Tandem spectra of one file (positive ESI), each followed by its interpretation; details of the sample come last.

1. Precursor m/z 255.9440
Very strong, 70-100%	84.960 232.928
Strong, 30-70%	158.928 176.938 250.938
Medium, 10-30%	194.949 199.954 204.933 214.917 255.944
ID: Likely inorganic or metal-containing ion. Estimated probability 0.80. Elutes at 5.9 min.

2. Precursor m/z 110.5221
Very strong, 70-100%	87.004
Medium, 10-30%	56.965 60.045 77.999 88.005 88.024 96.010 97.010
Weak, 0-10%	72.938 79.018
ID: Unassigned. Elutes at 5.7 min.

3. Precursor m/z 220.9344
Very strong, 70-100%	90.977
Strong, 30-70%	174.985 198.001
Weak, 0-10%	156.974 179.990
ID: Likely inorganic or metal-containing ion. Estimated probability 0.80. Elutes at 5.8 min.

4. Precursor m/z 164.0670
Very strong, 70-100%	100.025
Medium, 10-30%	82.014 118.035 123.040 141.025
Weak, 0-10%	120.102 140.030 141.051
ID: Reads as magnesium adduct ion (MgC6H10N3O+). Estimated probability 0.56. Elutes at 5.9 min.

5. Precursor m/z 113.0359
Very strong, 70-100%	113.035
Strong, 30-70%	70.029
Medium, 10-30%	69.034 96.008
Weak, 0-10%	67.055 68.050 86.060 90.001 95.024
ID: [M+H]+ of C4H4N2O2; best candidate, uncertain: Uracil, O=c1cc[nH]c(=O)[nH]1. Estimated probability 0.52. Elutes at 5.6 min.
Peak formulas, by exact mass: 113.035 = precursor; 96.008 = C4H2NO2+ (NH3 lost); 95.024 = C4H3N2O+ (H2O lost); 70.029 = C3H4NO+ (HNCO lost)
Possible structures for C4H4N2O2 [M+H]+ (probability): 0.52 Uracil, O=c1cc[nH]c(=O)[nH]1; 0.48 none of these

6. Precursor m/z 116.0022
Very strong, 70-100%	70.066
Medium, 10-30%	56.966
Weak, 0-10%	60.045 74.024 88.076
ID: Unknown. Elutes at 5.7 min.

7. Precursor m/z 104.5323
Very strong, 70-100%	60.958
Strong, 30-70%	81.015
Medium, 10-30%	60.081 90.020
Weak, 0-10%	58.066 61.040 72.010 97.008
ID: Not annotated. Elutes at 5.7 min.

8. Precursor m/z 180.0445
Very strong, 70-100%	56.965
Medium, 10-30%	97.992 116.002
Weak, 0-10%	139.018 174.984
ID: Reads as calcium adduct ion (CaC6H10N3O+). Estimated probability 0.59. Elutes at 5.9 min.

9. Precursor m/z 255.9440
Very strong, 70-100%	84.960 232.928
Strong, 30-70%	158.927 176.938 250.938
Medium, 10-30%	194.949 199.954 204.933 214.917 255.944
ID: Likely inorganic or metal-containing ion. Estimated probability 0.80. Elutes at 5.5 min.

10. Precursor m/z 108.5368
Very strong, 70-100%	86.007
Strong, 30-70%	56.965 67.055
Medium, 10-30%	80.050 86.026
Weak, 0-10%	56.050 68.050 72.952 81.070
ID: No confident match or formula. Elutes at 5.9 min.

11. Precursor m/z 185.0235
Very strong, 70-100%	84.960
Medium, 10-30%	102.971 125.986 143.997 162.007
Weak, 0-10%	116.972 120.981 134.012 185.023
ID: Reads as calcium adduct ion (CaC5H9N2O3+). Estimated probability 0.93. Elutes at 5.6 min.

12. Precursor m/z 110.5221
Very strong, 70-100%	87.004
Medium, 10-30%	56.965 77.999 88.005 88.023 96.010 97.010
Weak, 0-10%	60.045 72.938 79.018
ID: Unassigned. Elutes at 5.8 min.

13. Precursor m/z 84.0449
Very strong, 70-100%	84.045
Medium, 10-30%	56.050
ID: Ion formula C4H6NO+; adduct and structure open. A better scan would help confirm this. Estimated probability 0.96. Elutes at 5.6 min.
Peak formulas, by exact mass: 84.045 = precursor; 56.050 = C3H6N+ (CO lost)

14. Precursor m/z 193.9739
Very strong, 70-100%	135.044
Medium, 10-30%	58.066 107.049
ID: Not annotated. Elutes at 5.6 min.

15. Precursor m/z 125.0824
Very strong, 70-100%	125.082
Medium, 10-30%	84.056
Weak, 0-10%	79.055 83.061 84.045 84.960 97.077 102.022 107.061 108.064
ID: Ion formula C5H9N4+; adduct and structure open. Elutes at 5.9 min.

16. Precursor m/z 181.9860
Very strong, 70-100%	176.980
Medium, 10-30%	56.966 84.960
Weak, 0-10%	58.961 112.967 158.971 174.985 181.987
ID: Likely inorganic or metal-containing ion. Estimated probability 0.80. Elutes at 5.6 min.

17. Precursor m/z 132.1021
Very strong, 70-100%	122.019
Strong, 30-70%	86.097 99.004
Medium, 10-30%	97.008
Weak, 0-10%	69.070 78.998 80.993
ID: Ion formula C6H14NO2+; adduct and structure open. Much of the strong signal is not assigned to this ion. Elutes at 5.6 min.

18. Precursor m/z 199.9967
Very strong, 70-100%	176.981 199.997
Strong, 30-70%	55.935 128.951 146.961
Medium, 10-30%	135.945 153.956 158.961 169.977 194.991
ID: Likely inorganic or metal-containing ion. Estimated probability 0.80. Elutes at 5.6 min.

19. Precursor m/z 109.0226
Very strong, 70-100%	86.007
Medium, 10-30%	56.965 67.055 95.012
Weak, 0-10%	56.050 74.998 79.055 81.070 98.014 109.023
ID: No annotation. Elutes at 5.7 min.

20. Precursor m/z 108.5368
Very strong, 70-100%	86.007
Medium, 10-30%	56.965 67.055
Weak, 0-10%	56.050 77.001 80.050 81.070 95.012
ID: Not annotated. Elutes at 5.7 min.

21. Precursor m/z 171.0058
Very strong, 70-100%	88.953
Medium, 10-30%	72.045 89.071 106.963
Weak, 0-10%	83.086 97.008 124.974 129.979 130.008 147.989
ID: No annotation. Elutes at 5.7 min.

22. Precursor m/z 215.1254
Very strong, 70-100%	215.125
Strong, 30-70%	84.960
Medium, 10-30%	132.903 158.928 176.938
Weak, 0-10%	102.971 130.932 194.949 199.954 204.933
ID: Likely inorganic or metal-containing ion. Estimated probability 0.80. Elutes at 5.6 min.

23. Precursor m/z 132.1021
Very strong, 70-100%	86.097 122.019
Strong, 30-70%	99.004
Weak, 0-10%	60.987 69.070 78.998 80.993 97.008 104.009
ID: Ion formula C6H14NO2+; adduct and structure open. Much of the strong signal is not assigned to this ion. Elutes at 5.9 min.

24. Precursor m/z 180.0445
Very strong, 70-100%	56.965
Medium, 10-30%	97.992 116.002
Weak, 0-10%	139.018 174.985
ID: Reads as calcium adduct ion (CaC6H10N3O+). Estimated probability 0.59. Elutes at 5.5 min.

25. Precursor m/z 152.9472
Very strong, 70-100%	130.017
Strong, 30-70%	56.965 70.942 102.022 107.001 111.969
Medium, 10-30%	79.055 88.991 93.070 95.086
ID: Unassigned. Elutes at 5.7 min.

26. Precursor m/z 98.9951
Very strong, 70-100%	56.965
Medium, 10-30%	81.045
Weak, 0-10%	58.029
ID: Likely inorganic or metal-containing ion. A better scan would help confirm this. Estimated probability 0.78. Elutes at 5.6 min.

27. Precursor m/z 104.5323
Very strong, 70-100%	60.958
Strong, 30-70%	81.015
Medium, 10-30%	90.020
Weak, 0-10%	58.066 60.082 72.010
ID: Not annotated. Elutes at 5.9 min.

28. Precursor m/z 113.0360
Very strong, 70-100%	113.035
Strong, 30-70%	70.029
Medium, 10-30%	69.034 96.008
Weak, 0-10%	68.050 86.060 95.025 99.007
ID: [M+H]+ of C4H4N2O2; best candidate, uncertain: Uracil, O=c1cc[nH]c(=O)[nH]1. Estimated probability 0.52. Elutes at 5.9 min.
Peak formulas, by exact mass: 113.035 = precursor; 96.008 = C4H2NO2+ (NH3 lost); 95.025 = C4H3N2O+ (H2O lost); 70.029 = C3H4NO+ (HNCO lost)
Possible structures for C4H4N2O2 [M+H]+ (probability): 0.52 Uracil, O=c1cc[nH]c(=O)[nH]1; 0.48 none of these

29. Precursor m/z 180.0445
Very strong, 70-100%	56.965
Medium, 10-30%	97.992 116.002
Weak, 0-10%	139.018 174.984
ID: Reads as calcium adduct ion (CaC6H10N3O+). Estimated probability 0.59. Elutes at 5.7 min.

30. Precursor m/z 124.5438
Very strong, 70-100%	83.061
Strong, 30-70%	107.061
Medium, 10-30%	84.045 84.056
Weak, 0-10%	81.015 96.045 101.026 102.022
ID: Unassigned. Elutes at 5.7 min.

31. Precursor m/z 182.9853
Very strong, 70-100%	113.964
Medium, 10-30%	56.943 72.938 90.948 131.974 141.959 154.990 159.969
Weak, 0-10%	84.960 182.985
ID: Likely inorganic or metal-containing ion. Estimated probability 0.80. Elutes at 5.8 min.

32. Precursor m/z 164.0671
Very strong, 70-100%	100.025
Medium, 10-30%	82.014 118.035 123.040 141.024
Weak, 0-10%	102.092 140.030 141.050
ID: Reads as magnesium adduct ion (MgC6H10N3O+). Estimated probability 0.56. Elutes at 5.6 min.

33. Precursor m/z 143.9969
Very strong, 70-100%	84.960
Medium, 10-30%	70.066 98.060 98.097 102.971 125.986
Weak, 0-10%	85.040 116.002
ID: Reads as calcium adduct ion (CaC4H5N2Na+). A better scan would help confirm this. Estimated probability 0.78. Elutes at 5.8 min.

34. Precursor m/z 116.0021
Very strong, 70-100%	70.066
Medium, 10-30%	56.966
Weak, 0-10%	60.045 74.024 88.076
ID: No annotation. Elutes at 5.8 min.

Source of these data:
Mass spectrometer: Q Exactive Plus
Run details: setting: city: Norman; state: OK; material: backyard soil; extract: methanol/dichloromethane/ethyl acetate/acetonitrile 1:1:1:1; method: C18 reverse phase, positive mode, Q Exactive Plus
Data set: Universtiy of Oklahoma USA soils 2019
